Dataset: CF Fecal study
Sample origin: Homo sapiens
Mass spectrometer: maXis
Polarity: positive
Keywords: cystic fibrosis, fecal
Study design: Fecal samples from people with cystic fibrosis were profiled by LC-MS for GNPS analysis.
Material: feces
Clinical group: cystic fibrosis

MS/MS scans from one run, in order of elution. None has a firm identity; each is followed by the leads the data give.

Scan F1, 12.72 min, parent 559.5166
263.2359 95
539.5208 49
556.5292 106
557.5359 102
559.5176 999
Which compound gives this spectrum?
Reads as inorganic or metal-containing ion. (p = 0.80)

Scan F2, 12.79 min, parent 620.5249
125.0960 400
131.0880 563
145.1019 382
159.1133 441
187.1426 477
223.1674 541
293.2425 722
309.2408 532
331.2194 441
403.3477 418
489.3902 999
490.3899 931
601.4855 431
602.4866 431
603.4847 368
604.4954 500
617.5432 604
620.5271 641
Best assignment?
Tentative composition C38H70NO5+.

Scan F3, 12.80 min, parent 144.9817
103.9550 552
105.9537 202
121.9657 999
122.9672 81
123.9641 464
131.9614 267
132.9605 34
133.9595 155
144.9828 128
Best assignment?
Reads as inorganic or metal-containing ion. (p = 0.80)

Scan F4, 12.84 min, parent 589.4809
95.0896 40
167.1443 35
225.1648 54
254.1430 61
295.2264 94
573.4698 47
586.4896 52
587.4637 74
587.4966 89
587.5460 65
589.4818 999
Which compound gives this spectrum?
Composition C35H66NaO5+; not identified further. This scan alone may not settle the call.

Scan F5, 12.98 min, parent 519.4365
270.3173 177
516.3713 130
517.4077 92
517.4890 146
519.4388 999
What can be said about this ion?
Tentative composition C31H60NaO4+. This ion alone may not settle the call.

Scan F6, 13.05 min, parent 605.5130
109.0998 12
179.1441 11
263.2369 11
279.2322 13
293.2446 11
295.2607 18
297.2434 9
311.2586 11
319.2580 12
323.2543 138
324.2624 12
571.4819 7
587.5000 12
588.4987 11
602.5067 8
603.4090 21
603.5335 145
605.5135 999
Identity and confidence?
Composition C36H70NaO5+; not identified further. This ion alone may not settle the call.

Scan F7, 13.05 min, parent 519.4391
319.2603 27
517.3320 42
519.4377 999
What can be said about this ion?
Composition C31H60NaO4+; not identified further. This ion alone may not settle the call.

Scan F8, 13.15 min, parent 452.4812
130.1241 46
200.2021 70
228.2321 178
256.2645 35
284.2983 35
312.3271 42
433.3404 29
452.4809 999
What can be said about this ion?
Likely formula C30H61NO ([M+H]+, ion C30H62NO+). This scan alone may not settle the call. (p = 0.73).
Ranked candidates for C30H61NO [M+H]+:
- N-hexadecyltetradecanamide, CCCCCCCCCCCCCCCCNC(=O)CCCCCCCCCCCCC: 20%
- N-octadecyldodecanamide, CCCCCCCCCCCCCCCCCCNC(=O)CCCCCCCCCCC: 14%
- N-tetradecylhexadecanamide, CCCCCCCCCCCCCCCC(=O)NCCCCCCCCCCCCCC: 9%
- N-dodecyloctadecanamide, CCCCCCCCCCCCCCCCCC(=O)NCCCCCCCCCCCC: 8%
- not listed: 49%
Assigned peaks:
- 228.2321 C14H30NO+
- 312.3271 C20H42NO+
- 452.4809 C30H62NO+ (precursor)
